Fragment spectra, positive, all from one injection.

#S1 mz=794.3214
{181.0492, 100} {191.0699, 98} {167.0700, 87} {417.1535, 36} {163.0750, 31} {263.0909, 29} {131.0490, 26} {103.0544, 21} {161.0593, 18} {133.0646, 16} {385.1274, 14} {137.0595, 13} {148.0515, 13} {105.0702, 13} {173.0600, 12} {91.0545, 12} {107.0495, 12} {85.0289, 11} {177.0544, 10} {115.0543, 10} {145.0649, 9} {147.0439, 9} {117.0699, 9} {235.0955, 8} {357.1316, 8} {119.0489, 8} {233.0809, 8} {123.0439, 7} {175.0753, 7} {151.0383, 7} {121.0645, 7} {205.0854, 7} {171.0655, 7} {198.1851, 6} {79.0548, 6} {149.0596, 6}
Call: Tentatively COc1cc(C(O)C(CO)Oc2c(OC)cc(C3OC(c4cc(OC)c(O)c(OC)c4)C4COCC34)cc2OC)ccc1OC1OC(CO)C(O)C(O)C1O or a related isomer (C38H48O17, [M+NH4]+). Class: Lignan glycosides. CE 27.5.
Fragment ions: 79.0548 C6H7+; 85.0289 C4H5O2+; 91.0545 C7H7+; 103.0544 C8H7+; 105.0702 C8H9+; 107.0495 C7H7O+; 115.0543 C9H7+; 117.0699 C9H9+; 119.0489 C8H7O+; 121.0645 C8H9O+; 123.0439 C7H7O2+; 131.0490 C9H7O+; 133.0646 C9H9O+; 137.0595 C8H9O2+; 145.0649 C10H9O+; 147.0439 C9H7O2+; 148.0515 C9H8O2+•; 149.0596 C9H9O2+; 151.0383 C8H7O3+; 161.0593 C10H9O2+; 163.0750 C10H11O2+; 167.0700 C9H11O3+; 171.0655 C8H11O4+; 173.0600 C11H9O2+; 175.0753 C11H11O2+; 177.0544 C10H9O3+; 181.0492 C9H9O4+; 191.0699 C11H11O3+; 198.1851 C12H24NO+; 205.0854 C12H13O3+; 233.0809 C13H13O4+; 263.0909 C14H15O5+; 385.1274 C21H21O7+; 417.1535 C22H25O8+

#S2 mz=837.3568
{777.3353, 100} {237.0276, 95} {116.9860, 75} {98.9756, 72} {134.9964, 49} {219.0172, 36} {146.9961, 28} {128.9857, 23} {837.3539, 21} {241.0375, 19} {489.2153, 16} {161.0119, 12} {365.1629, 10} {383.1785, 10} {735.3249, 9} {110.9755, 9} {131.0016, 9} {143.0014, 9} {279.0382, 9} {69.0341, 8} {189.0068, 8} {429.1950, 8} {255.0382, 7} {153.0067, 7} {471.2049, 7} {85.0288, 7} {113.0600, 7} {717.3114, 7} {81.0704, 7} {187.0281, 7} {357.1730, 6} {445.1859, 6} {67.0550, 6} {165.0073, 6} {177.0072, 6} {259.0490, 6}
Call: Mass differences fit C2H4O2 to 777.3353. Small ions: 113.0600 C6H9O2+, 85.0288 C4H5O2+, 81.0704 C6H9+, 69.0341 C4H5O+. CE 27.5.

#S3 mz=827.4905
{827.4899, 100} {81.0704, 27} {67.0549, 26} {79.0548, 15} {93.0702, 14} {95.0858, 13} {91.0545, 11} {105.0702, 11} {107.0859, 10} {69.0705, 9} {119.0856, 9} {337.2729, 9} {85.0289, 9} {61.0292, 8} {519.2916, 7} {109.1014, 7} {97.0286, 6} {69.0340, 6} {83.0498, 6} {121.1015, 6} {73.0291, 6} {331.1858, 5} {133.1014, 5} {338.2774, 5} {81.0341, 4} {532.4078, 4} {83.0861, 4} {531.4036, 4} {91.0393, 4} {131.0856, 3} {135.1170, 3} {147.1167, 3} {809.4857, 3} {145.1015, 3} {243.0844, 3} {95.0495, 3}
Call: Likely formula C45H72O12 ([M+Na]+, ion C45H72NaO12+). CE 27.5.
Fragment ions: 61.0292 C2H5O2+; 67.0549 C5H7+; 69.0340 C4H5O+; 69.0705 C5H9+; 73.0291 C3H5O2+; 79.0548 C6H7+; 81.0341 C5H5O+; 81.0704 C6H9+; 83.0498 C5H7O+; 83.0861 C6H11+; 85.0289 C4H5O2+; 91.0393 C3H7O3+; 91.0545 C7H7+; 93.0702 C7H9+; 95.0495 C6H7O+; 95.0858 C7H11+; 97.0286 C5H5O2+; 105.0702 C8H9+; 107.0859 C8H11+; 109.1014 C8H13+; 119.0856 C9H11+; 121.1015 C9H13+; 131.0856 C10H11+; 133.1014 C10H13+; 135.1170 C10H15+; 145.1015 C11H13+; 147.1167 C11H15+; 243.0844 C9H16NaO6+; 337.2729 C21H37O3+; 519.2916 C27H44NaO8+; 827.4899 C45H72NaO12+ (precursor)

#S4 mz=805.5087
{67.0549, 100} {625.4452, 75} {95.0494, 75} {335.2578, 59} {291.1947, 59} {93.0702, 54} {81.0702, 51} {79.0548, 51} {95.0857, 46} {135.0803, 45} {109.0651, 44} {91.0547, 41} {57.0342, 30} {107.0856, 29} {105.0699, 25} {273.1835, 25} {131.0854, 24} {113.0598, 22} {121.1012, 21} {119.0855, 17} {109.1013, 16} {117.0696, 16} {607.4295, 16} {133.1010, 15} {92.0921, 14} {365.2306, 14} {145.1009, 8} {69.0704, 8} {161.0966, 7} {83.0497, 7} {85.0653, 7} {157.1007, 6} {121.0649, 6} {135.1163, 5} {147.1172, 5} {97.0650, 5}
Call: Tentative composition C45H73O12+. CE 27.5.
Fragment ions: 57.0342 C3H5O+; 67.0549 C5H7+; 69.0704 C5H9+; 79.0548 C6H7+; 81.0702 C6H9+; 83.0497 C5H7O+; 85.0653 C5H9O+; 91.0547 C7H7+; 93.0702 C7H9+; 95.0494 C6H7O+; 95.0857 C7H11+; 97.0650 C6H9O+; 105.0699 C8H9+; 107.0856 C8H11+; 109.0651 C7H9O+; 109.1013 C8H13+; 113.0598 C6H9O2+; 117.0696 C9H9+; 119.0855 C9H11+; 121.0649 C8H9O+; 121.1012 C9H13+; 131.0854 C10H11+; 133.1010 C10H13+; 135.0803 C9H11O+; 135.1163 C10H15+; 145.1009 C11H13+; 147.1172 C11H15+; 157.1007 C12H13+; 161.0966 C11H13O+; 291.1947 C18H27O3+; 335.2578 C21H35O3+; 625.4452 C39H61O6+

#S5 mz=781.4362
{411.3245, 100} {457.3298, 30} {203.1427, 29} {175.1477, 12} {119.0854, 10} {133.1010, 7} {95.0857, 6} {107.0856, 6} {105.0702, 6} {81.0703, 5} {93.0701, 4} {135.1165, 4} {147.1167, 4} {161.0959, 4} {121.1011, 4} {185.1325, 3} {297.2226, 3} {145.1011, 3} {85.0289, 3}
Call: Likely formula C41H64O14 ([M+H]+, ion C41H65O14+). CE 27.5.

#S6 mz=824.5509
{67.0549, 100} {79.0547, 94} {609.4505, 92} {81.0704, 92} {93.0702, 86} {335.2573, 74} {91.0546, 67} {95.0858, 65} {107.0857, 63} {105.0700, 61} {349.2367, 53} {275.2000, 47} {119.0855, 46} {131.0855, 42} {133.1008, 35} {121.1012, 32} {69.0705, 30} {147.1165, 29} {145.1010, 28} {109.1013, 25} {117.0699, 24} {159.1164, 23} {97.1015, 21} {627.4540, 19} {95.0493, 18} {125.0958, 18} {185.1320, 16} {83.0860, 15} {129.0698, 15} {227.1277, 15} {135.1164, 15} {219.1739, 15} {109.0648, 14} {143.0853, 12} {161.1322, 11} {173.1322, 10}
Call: Small ions: 173.1322 C13H17+, 161.1322 C12H17+, 159.1164 C12H15+, 147.1165 C11H15+, 145.1010 C11H13+, 143.0853 C11H11+, 135.1164 C10H15+, 133.1008 C10H13+, 131.0855 C10H11+, 129.0698 C10H9+, 125.0958 C8H13O+, 121.1012 C9H13+, 119.0855 C9H11+, 117.0699 C9H9+, 109.1013 C8H13+, 109.0648 C7H9O+, 107.0857 C8H11+, 105.0700 C8H9+, 97.1015 C7H13+, 95.0858 C7H11+, 95.0493 C6H7O+, 93.0702 C7H9+, 91.0546 C7H7+, 83.0860 C6H11+, 81.0704 C6H9+, 79.0547 C6H7+. CE 27.5.

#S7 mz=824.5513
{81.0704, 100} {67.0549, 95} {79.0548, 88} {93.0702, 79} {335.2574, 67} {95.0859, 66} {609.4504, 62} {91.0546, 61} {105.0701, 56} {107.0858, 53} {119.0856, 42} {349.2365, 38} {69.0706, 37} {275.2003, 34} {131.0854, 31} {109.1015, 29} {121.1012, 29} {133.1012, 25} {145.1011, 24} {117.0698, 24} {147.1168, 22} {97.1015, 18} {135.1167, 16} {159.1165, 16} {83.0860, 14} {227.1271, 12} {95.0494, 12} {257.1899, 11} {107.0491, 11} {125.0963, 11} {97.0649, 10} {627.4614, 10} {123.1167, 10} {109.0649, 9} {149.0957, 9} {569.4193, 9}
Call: Small ions: 159.1165 C12H15+, 147.1168 C11H15+, 145.1011 C11H13+, 135.1167 C10H15+, 133.1012 C10H13+, 131.0854 C10H11+, 125.0963 C8H13O+, 123.1167 C9H15+, 121.1012 C9H13+, 119.0856 C9H11+, 117.0698 C9H9+, 109.1015 C8H13+, 109.0649 C7H9O+, 107.0858 C8H11+, 107.0491 C7H7O+, 105.0701 C8H9+, 97.1015 C7H13+, 97.0649 C6H9O+, 95.0859 C7H11+, 95.0494 C6H7O+, 93.0702 C7H9+, 91.0546 C7H7+, 83.0860 C6H11+, 81.0704 C6H9+, 79.0548 C6H7+. CE 27.5.

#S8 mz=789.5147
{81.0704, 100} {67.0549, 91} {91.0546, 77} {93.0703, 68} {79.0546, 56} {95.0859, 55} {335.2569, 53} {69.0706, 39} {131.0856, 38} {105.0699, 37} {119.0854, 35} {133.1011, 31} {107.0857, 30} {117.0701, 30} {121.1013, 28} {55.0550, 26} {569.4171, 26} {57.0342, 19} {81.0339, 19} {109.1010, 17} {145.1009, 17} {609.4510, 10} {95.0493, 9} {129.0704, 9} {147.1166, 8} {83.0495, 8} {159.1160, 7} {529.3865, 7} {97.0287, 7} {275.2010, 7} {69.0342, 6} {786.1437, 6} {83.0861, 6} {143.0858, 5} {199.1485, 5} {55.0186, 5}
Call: Small ions: 147.1166 C11H15+, 145.1009 C11H13+, 143.0858 C11H11+, 133.1011 C10H13+, 131.0856 C10H11+, 129.0704 C10H9+, 121.1013 C9H13+, 119.0854 C9H11+, 117.0701 C9H9+, 109.1010 C8H13+, 107.0857 C8H11+, 105.0699 C8H9+, 97.0287 C5H5O2+, 95.0859 C7H11+, 95.0493 C6H7O+, 93.0703 C7H9+, 91.0546 C7H7+, 83.0861 C6H11+, 83.0495 C5H7O+, 81.0704 C6H9+, 81.0339 C5H5O+, 79.0546 C6H7+. CE 27.5.

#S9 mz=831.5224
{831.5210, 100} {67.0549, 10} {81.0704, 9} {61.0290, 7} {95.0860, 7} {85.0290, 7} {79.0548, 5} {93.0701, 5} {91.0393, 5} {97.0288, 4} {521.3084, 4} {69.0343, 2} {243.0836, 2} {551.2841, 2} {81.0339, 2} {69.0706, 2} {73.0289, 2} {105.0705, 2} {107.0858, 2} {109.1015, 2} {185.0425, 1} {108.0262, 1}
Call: Small ions: 109.1015 C8H13+, 107.0858 C8H11+, 97.0288 C5H5O2+, 95.0860 C7H11+, 93.0701 C7H9+, 91.0393 C3H7O3+, 85.0290 C4H5O2+, 81.0704 C6H9+, 81.0339 C5H5O+, 79.0548 C6H7+, 73.0289 C3H5O2+. CE 27.5.

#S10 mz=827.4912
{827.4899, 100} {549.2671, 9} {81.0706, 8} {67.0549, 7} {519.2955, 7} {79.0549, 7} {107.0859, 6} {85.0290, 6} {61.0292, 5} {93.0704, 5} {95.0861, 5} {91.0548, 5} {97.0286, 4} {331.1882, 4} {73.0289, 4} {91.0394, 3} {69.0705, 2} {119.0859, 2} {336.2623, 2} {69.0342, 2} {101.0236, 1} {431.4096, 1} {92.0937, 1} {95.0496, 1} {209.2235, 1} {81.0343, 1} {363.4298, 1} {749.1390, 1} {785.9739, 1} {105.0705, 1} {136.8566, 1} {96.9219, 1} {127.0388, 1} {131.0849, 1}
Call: Likely formula C45H72O12 ([M+Na]+, ion C45H72NaO12+). CE 27.5.
Fragment ions: 61.0292 C2H5O2+; 67.0549 C5H7+; 69.0342 C4H5O+; 69.0705 C5H9+; 73.0289 C3H5O2+; 79.0549 C6H7+; 81.0343 C5H5O+; 81.0706 C6H9+; 85.0290 C4H5O2+; 91.0394 C3H7O3+; 91.0548 C7H7+; 93.0704 C7H9+; 95.0496 C6H7O+; 95.0861 C7H11+; 97.0286 C5H5O2+; 101.0236 C4H5O3+; 105.0705 C8H9+; 107.0859 C8H11+; 119.0859 C9H11+; 127.0388 C6H7O3+; 131.0849 C10H11+; 331.1882 C18H28NaO4+; 431.4096 C26H55O4+; 519.2955 C29H43O8+; 549.2671 C27H42NaO10+; 827.4899 C45H72NaO12+ (precursor)

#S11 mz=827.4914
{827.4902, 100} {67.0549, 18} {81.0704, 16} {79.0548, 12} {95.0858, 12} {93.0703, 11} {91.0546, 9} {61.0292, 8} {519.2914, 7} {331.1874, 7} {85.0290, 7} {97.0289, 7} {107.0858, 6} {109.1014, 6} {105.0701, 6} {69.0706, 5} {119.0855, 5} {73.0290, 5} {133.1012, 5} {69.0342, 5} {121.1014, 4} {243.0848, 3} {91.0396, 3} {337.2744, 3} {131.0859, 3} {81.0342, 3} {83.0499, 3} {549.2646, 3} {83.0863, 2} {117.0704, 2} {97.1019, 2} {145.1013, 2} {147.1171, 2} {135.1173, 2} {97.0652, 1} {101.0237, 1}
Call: Likely formula C45H72O12 ([M+Na]+, ion C45H72NaO12+). CE 27.5.
Fragment ions: 61.0292 C2H5O2+; 67.0549 C5H7+; 69.0342 C4H5O+; 69.0706 C5H9+; 73.0290 C3H5O2+; 79.0548 C6H7+; 81.0342 C5H5O+; 81.0704 C6H9+; 83.0499 C5H7O+; 83.0863 C6H11+; 85.0290 C4H5O2+; 91.0396 C3H7O3+; 91.0546 C7H7+; 93.0703 C7H9+; 95.0858 C7H11+; 97.0289 C5H5O2+; 97.0652 C6H9O+; 97.1019 C7H13+; 101.0237 C4H5O3+; 105.0701 C8H9+; 107.0858 C8H11+; 109.1014 C8H13+; 117.0704 C9H9+; 119.0855 C9H11+; 121.1014 C9H13+; 131.0859 C10H11+; 133.1012 C10H13+; 135.1173 C10H15+; 145.1013 C11H13+; 147.1171 C11H15+; 243.0848 C9H16NaO6+; 331.1874 C18H28NaO4+; 337.2744 C21H37O3+; 519.2914 C27H44NaO8+; 827.4902 C45H72NaO12+ (precursor)

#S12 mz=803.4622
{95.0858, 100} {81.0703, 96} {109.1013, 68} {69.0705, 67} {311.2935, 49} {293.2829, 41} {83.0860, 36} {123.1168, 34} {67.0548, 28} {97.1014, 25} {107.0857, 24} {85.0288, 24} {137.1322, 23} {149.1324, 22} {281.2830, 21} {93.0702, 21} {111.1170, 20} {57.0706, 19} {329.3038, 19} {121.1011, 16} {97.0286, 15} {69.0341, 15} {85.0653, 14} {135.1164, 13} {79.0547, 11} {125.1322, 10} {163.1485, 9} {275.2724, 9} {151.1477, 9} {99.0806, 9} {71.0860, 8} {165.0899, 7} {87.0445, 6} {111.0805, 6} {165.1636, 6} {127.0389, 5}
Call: Small ions: 165.1636 C12H21+, 163.1485 C12H19+, 149.1324 C11H17+, 137.1322 C10H17+, 135.1164 C10H15+, 127.0389 C6H7O3+, 125.1322 C9H17+, 123.1168 C9H15+, 121.1011 C9H13+, 111.1170 C8H15+, 111.0805 C7H11O+, 109.1013 C8H13+, 107.0857 C8H11+, 99.0806 C6H11O+, 97.1014 C7H13+, 97.0286 C5H5O2+, 95.0858 C7H11+, 93.0702 C7H9+, 87.0445 C4H7O2+, 85.0653 C5H9O+, 85.0288 C4H5O2+, 83.0860 C6H11+, 81.0703 C6H9+, 79.0547 C6H7+, 71.0860 C5H11+. CE 27.5.

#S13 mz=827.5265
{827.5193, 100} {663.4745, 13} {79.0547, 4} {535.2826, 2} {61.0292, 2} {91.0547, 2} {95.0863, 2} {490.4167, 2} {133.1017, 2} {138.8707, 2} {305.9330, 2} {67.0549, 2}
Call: Small ions: 133.1017 C10H13+, 91.0547 C7H7+, 79.0547 C6H7+. CE 27.5.

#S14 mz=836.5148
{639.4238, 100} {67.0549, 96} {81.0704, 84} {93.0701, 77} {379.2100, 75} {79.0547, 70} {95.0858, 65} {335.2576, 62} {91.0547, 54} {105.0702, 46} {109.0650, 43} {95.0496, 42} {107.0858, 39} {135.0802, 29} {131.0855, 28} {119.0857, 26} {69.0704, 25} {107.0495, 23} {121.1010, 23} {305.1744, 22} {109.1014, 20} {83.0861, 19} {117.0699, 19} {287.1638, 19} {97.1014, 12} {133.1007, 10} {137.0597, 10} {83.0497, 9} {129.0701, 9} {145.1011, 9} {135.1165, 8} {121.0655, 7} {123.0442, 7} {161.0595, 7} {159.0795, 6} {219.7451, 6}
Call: Likely formula C45H70O13 ([M+NH4]+, ion C45H74NO13+). CE 27.5.
Fragment ions: 67.0549 C5H7+; 69.0704 C5H9+; 79.0547 C6H7+; 81.0704 C6H9+; 83.0497 C5H7O+; 83.0861 C6H11+; 91.0547 C7H7+; 93.0701 C7H9+; 95.0496 C6H7O+; 95.0858 C7H11+; 97.1014 C7H13+; 105.0702 C8H9+; 107.0495 C7H7O+; 107.0858 C8H11+; 109.0650 C7H9O+; 109.1014 C8H13+; 117.0699 C9H9+; 119.0857 C9H11+; 121.0655 C8H9O+; 121.1010 C9H13+; 123.0442 C7H7O2+; 129.0701 C10H9+; 131.0855 C10H11+; 133.1007 C10H13+; 135.0802 C9H11O+; 135.1165 C10H15+; 137.0597 C8H9O2+; 145.1011 C11H13+; 161.0595 C10H9O2+; 287.1638 C18H23O3+; 305.1744 C18H25O4+; 335.2576 C21H35O3+; 639.4238 C39H59O7+

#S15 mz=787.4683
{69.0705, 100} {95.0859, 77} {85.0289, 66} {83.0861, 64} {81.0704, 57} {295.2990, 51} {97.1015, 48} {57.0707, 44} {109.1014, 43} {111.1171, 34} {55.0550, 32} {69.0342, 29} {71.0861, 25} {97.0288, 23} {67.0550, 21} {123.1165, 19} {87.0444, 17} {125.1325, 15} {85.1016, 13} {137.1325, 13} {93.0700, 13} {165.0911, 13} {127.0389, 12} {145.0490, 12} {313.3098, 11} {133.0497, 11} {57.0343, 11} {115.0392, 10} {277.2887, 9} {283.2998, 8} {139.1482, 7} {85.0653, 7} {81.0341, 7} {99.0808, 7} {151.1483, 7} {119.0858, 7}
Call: Small ions: 151.1483 C11H19+, 139.1482 C10H19+, 137.1325 C10H17+, 133.0497 C5H9O4+, 127.0389 C6H7O3+, 125.1325 C9H17+, 123.1165 C9H15+, 119.0858 C9H11+, 115.0392 C5H7O3+, 111.1171 C8H15+, 109.1014 C8H13+, 99.0808 C6H11O+, 97.1015 C7H13+, 97.0288 C5H5O2+, 95.0859 C7H11+, 93.0700 C7H9+, 87.0444 C4H7O2+, 85.1016 C6H13+, 85.0653 C5H9O+, 85.0289 C4H5O2+, 83.0861 C6H11+, 81.0704 C6H9+, 81.0341 C5H5O+, 71.0861 C5H11+. CE 27.5.

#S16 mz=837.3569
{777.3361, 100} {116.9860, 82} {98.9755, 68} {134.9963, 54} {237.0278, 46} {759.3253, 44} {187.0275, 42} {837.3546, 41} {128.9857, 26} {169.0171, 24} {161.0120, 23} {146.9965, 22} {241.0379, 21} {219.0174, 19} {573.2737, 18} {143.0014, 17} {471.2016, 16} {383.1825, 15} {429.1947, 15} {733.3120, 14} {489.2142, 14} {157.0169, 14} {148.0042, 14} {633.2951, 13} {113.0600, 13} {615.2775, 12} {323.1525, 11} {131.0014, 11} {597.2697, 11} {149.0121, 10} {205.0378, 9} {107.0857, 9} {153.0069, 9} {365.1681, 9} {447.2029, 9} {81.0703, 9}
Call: Mass differences fit C2H4O2 to 777.3361. Small ions: 113.0600 C6H9O2+, 107.0857 C8H11+, 81.0703 C6H9+. CE 27.5.

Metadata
Organism listed for the study: Crataegus pinnatifida
Instrument: Q Exactive
Dataset: Reference metabolome of Crataegus pinnatifida, several tissues, redundant spectra removed
